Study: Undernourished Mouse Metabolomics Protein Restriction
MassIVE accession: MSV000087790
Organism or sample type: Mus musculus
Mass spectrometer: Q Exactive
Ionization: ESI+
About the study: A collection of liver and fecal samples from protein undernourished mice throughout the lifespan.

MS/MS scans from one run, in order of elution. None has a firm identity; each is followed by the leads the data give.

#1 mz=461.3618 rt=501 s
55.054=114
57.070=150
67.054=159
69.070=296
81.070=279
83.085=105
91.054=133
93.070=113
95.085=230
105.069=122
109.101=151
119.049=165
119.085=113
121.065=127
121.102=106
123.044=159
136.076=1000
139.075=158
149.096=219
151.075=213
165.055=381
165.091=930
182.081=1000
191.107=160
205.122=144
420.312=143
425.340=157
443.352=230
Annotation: Tentative composition C29H49O4+.
Fragment ions: 443.352 C29H47O3+ (loss of H2O); 425.340 C29H45O2+ (loss of 2 H2O); 205.122 C13H17O2+; 191.107 C12H15O2+; 165.091 C10H13O2+; 165.055 C9H9O3+; 151.075 C9H11O2+; 149.096 C10H13O+; 139.075 C8H11O2+; 123.044 C7H7O2+; 121.102 C9H13+; 121.065 C8H9O+; 119.085 C9H11+; 119.049 C8H7O+; 109.101 C8H13+; 105.069 C8H9+; 95.085 C7H11+; 93.070 C7H9+; 91.054 C7H7+; 83.085 C6H11+; 81.070 C6H9+; 69.070 C5H9+; 67.054 C5H7+; 57.070 C4H9+; 55.054 C4H7+
Possible structures for C29H48O4 [M+H]+ (probability): Lexacalcitol, C=C1C(=CC=C2CCCC3(C)C2CCC3C(C)OCCCC(O)(CC)CC)CC(O)CC1O 0.30; something else 0.70

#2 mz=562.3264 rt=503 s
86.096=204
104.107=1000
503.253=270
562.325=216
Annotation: Tentatively the lipid LPC 18:0 (C26H54NO7P, [M+K]+).
Fragment ions: 562.325 C26H54KNO7P+ (precursor); 503.253 C23H45KO7P+ (loss of C3H9N); 104.107 C5H14NO+; 86.096 C5H12N+

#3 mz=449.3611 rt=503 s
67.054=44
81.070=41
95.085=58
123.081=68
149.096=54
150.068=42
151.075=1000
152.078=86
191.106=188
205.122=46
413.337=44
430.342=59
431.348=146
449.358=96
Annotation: Likely formula C28H48O4 ([M+H]+, ion C28H49O4+). Class: Prenol lipids. A better scan would help confirm this.
Fragment ions: 449.358 C28H49O4+ (precursor); 205.122 C13H17O2+; 191.106 C12H15O2+; 151.075 C9H11O2+; 149.096 C10H13O+; 123.081 C8H11O+; 95.085 C7H11+; 81.070 C6H9+; 67.054 C5H7+

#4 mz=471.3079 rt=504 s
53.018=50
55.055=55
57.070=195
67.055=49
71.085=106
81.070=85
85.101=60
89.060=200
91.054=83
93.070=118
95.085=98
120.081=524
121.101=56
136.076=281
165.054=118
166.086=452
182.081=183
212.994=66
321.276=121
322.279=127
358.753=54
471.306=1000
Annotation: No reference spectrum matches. No confident formula. Fragments with one fitting formula: 136.076 C8H10NO+, 121.101 C9H13+, 120.081 C8H10N+, 95.085 C7H11+, 93.070 C7H9+, 91.054 C7H7+, 89.060 C4H9O2+, 85.101 C6H13+, 81.070 C6H9+, 71.085 C5H11+, 67.055 C5H7+, 57.070 C4H9+, 55.055 C4H7+.

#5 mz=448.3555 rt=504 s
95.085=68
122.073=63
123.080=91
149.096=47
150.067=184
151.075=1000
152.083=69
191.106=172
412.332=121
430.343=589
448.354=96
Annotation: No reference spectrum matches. Candidate ion formulas, none certain: C24H51NO4P+ 0.28. Fragments with one fitting formula: 123.080 C8H11O+, 95.085 C7H11+.

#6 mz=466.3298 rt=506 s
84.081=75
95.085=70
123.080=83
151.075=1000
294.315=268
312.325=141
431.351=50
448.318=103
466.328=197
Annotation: Tentatively the lipid LPE O-18:1 (C23H48NO6P, [M+H]+).
Fragment ions: 466.328 C23H49NO6P+ (precursor); 448.318 C23H47NO5P+ (loss of H2O); 312.325 C20H42NO+; 294.315 C20H40N+; 151.075 C9H11O2+; 123.080 C8H11O+; 95.085 C7H11+; 84.081 C5H10N+

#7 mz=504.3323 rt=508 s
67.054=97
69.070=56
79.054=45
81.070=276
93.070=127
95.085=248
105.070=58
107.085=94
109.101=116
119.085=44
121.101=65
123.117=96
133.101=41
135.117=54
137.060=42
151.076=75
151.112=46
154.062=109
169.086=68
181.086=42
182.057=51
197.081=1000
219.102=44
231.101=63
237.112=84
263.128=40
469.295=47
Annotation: Likely formula C29H42O6 ([M+NH4]+, ion C29H46NO6+).
Fragment ions: 469.295 C29H41O5+ (loss of H2O + NH3); 263.128 C15H19O4+; 237.112 C13H17O4+; 231.101 C14H15O3+; 219.102 C13H15O3+; 197.081 C10H13O4+; 181.086 C10H13O3+; 169.086 C9H13O3+; 154.062 C8H10O3+•; 151.112 C10H15O+; 151.076 C9H11O2+; 137.060 C8H9O2+; 135.117 C10H15+; 133.101 C10H13+; 123.117 C9H15+; 121.101 C9H13+; 119.085 C9H11+; 109.101 C8H13+; 107.085 C8H11+; 105.070 C8H9+; 95.085 C7H11+; 93.070 C7H9+; 81.070 C6H9+; 79.054 C6H7+; 69.070 C5H9+; 67.054 C5H7+

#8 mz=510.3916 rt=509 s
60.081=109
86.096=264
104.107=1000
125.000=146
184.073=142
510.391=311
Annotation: Likely formula C26H56NO6P ([M+H]+, ion C26H57NO6P+). Class: Glycerophospholipids.
Fragment ions: 510.391 C26H57NO6P+ (precursor); 184.073 C5H15NO4P+; 125.000 C2H6O4P+; 104.107 C5H14NO+; 86.096 C5H12N+; 60.081 C3H10N+

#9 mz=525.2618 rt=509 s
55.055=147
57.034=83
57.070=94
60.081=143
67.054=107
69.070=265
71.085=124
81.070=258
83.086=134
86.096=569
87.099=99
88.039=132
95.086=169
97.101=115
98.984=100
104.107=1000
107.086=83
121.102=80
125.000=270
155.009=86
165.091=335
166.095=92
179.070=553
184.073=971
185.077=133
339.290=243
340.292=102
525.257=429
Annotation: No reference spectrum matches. No confident formula. Fragments with one fitting formula: 121.102 C9H13+, 107.086 C8H11+, 104.107 C5H14NO+, 97.101 C7H13+, 95.086 C7H11+, 88.039 C3H6NO2+, 86.096 C5H12N+, 83.086 C6H11+, 81.070 C6H9+, 71.085 C5H11+, 69.070 C5H9+, 67.054 C5H7+, 60.081 C3H10N+, 57.070 C4H9+, 57.034 C3H5O+, 55.055 C4H7+.

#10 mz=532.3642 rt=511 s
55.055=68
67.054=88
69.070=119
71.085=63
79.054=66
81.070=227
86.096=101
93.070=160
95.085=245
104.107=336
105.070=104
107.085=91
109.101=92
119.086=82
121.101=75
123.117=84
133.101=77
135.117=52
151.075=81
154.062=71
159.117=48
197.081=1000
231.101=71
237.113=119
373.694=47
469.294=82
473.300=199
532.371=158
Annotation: Tentative composition C31H50NO6+.
Fragment ions: 469.294 C29H41O5+ (loss of C2H9NO); 237.113 C13H17O4+; 231.101 C14H15O3+; 197.081 C10H13O4+; 159.117 C12H15+; 151.075 C9H11O2+; 135.117 C10H15+; 133.101 C10H13+; 123.117 C9H15+; 121.101 C9H13+; 119.086 C9H11+; 109.101 C8H13+; 107.085 C8H11+; 105.070 C8H9+; 95.085 C7H11+; 93.070 C7H9+; 81.070 C6H9+; 79.054 C6H7+; 71.085 C5H11+; 69.070 C5H9+; 67.054 C5H7+; 55.055 C4H7+

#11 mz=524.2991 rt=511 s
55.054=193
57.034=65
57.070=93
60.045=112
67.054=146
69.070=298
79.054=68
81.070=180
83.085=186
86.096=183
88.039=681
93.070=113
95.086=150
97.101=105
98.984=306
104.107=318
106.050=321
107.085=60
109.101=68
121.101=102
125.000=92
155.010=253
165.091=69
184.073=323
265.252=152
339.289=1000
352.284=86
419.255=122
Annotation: Likely the lipid LPS 18:1 (C24H46NO9P, [M+H]+).
Fragment ions: 419.255 C21H40O6P+; 352.284 C21H38NO3+; 339.289 C21H39O3+; 265.252 C18H33O+; 184.073 C5H15NO4P+; 165.091 C10H13O2+; 155.010 C3H8O5P+; 125.000 C2H6O4P+; 121.101 C9H13+; 109.101 C8H13+; 107.085 C8H11+; 106.050 C3H8NO3+; 104.107 C5H14NO+; 98.984 H4O4P+; 97.101 C7H13+; 95.086 C7H11+; 93.070 C7H9+; 88.039 C3H6NO2+; 86.096 C5H12N+; 83.085 C6H11+; 81.070 C6H9+; 79.054 C6H7+; 69.070 C5H9+; 67.054 C5H7+; 60.045 C2H6NO+; 57.070 C4H9+; 57.034 C3H5O+; 55.054 C4H7+

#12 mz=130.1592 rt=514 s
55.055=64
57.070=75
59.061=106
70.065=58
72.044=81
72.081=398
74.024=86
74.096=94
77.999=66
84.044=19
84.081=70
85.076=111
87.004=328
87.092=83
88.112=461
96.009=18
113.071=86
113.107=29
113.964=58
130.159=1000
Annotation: Composition C8H20N+; not identified further.

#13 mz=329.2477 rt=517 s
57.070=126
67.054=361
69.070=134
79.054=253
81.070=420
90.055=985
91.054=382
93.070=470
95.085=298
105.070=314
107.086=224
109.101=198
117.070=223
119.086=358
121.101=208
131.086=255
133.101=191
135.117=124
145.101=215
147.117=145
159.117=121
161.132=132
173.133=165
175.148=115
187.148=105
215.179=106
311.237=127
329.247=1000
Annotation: Composition C22H33O2+; not identified further. Class: Fatty Acyls.
Fragment ions: 329.247 C22H33O2+ (precursor); 311.237 C22H31O+ (loss of H2O); 215.179 C16H23+; 187.148 C14H19+; 175.148 C13H19+; 173.133 C13H17+; 161.132 C12H17+; 159.117 C12H15+; 147.117 C11H15+; 145.101 C11H13+; 135.117 C10H15+; 133.101 C10H13+; 131.086 C10H11+; 121.101 C9H13+; 119.086 C9H11+; 117.070 C9H9+; 109.101 C8H13+; 107.086 C8H11+; 105.070 C8H9+; 95.085 C7H11+; 93.070 C7H9+; 91.054 C7H7+; 81.070 C6H9+; 79.054 C6H7+; 69.070 C5H9+; 67.054 C5H7+; 57.070 C4H9+

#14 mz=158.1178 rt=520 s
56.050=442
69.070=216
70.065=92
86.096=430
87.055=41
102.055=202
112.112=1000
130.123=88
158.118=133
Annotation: Likely formula C8H15NO2 ([M+H]+, ion C8H16NO2+).
Fragment ions: 158.118 C8H16NO2+ (precursor); 130.123 C7H16NO+ (loss of CO); 112.112 C7H14N+ (loss of CH2O2); 102.055 C4H8NO2+ (loss of C4H8); 86.096 C5H12N+ (loss of C3H4O2); 70.065 C4H8N+ (loss of C4H8O2); 69.070 C5H9+ (loss of C3H7NO2); 56.050 C3H6N+
Possible structures for C8H15NO2 [M+H]+ (probability): 2-(ethenylamino)-4-methylpentanoic acid, C=CNC(CC(C)C)C(=O)O 0.13; 2-methyl-4-(2-methylpropyl)-1,3-oxazolidin-5-one, CC(C)CC1NC(C)OC1=O 0.04; something else 0.83

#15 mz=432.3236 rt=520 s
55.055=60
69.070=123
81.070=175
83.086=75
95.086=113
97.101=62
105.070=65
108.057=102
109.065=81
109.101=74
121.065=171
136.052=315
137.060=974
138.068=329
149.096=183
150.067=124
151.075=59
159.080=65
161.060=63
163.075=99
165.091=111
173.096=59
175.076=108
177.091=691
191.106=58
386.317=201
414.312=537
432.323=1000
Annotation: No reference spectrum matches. Candidate ion formulas, none certain: C23H47NO4P+ 0.58; C25H42N3O3+ 0.31. If right, neutral C23H46NO4P, [M+H]+. If C23H47NO4P+: peaks explained: 414.312 C23H45NO3P+, 173.096 C12H13O+, 159.080 C11H11O+, 149.096 C10H13O+, 121.065 C8H9O+, 109.101 C8H13+, 109.065 C7H9O+, 105.070 C8H9+, 97.101 C7H13+, 95.086 C7H11+, 83.086 C6H11+, 81.070 C6H9+, 69.070 C5H9+, 55.055 C4H7+. Mass differences fit H2O to 414.312, CH2O2 to 386.317.

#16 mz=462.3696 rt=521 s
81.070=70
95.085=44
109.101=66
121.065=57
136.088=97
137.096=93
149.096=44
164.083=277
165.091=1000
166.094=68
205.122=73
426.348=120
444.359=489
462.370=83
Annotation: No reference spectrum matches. Candidate ion formulas, none certain: C27H48N3O3+ 0.73; C25H53NO4P+ 0.25. If right, neutral C27H47N3O3, [M+H]+. If C27H48N3O3+: fragment formulas: 444.359 C27H46N3O2+, 426.348 C27H44N3O+, 205.122 C13H17O2+, 165.091 C10H13O2+, 149.096 C10H13O+, 137.096 C9H13O+, 121.065 C8H9O+, 109.101 C8H13+, 95.085 C7H11+, 81.070 C6H9+. Mass differences fit H2O to 444.359, 2 H2O to 426.348.

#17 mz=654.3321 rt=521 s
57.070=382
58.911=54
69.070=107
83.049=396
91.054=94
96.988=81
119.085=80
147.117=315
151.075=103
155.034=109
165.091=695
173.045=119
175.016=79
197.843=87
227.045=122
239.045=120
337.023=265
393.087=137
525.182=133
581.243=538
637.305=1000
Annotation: Tentative composition C33H54NO8P2+.
Fragment ions: 637.305 C33H51O8P2+ (loss of NH3); 581.243 C29H43O8P2+ (loss of C4H11N); 525.182 C25H35O8P2+; 393.087 C15H23O8P2+; 337.023 C11H15O8P2+; 239.045 C4H17O7P2+; 175.016 C6H8O4P+; 173.045 C7H9O5+; 165.091 C10H13O2+; 155.034 C7H7O4+; 151.075 C9H11O2+; 147.117 C11H15+; 119.085 C9H11+; 91.054 C7H7+; 83.049 C5H7O+; 69.070 C5H9+; 57.070 C4H9+
Possible structures for C33H50O8P2 [M+NH4]+ (probability): CC(C)(C)c1ccc(OP2(=O)OCC3(CO2)COP(=O)(Oc2ccc(C(C)(C)C)cc2C(C)(C)C)OC3)c(C(C)(C)C)c1 0.51; something else 0.49

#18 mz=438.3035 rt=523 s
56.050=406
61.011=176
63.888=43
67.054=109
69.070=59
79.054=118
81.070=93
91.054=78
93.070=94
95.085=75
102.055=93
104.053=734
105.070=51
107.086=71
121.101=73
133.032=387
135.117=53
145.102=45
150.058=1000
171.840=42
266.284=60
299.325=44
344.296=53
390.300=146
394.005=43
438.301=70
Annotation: Likely the lipid FA 20:3 amide of methionine (C25H43NO3S, [M+H]+).
Fragment ions: 438.301 C25H44NO3S+ (precursor); 390.300 C24H40NO3+ (loss of CH4S); 266.284 C18H36N+; 150.058 C5H12NO2S+; 145.102 C11H13+; 135.117 C10H15+; 133.032 C5H9O2S+; 121.101 C9H13+; 107.086 C8H11+; 105.070 C8H9+; 104.053 C4H10NS+; 102.055 C4H8NO2+; 95.085 C7H11+; 93.070 C7H9+; 91.054 C7H7+; 81.070 C6H9+; 79.054 C6H7+; 69.070 C5H9+; 67.054 C5H7+; 61.011 C2H5S+; 56.050 C3H6N+

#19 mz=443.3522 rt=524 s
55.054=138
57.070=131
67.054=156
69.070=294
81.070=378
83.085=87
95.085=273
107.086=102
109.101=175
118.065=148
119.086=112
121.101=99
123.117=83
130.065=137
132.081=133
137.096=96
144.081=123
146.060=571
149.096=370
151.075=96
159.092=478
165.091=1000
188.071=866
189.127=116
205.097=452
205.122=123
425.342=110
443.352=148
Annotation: Composition C29H47O3+; not identified further. A better scan would help confirm this.
Fragment ions: 443.352 C29H47O3+ (precursor); 425.342 C29H45O2+ (loss of H2O); 205.122 C13H17O2+; 189.127 C13H17O+; 165.091 C10H13O2+; 151.075 C9H11O2+; 149.096 C10H13O+; 137.096 C9H13O+; 123.117 C9H15+; 121.101 C9H13+; 119.086 C9H11+; 109.101 C8H13+; 107.086 C8H11+; 95.085 C7H11+; 83.085 C6H11+; 81.070 C6H9+; 69.070 C5H9+; 67.054 C5H7+; 57.070 C4H9+; 55.054 C4H7+
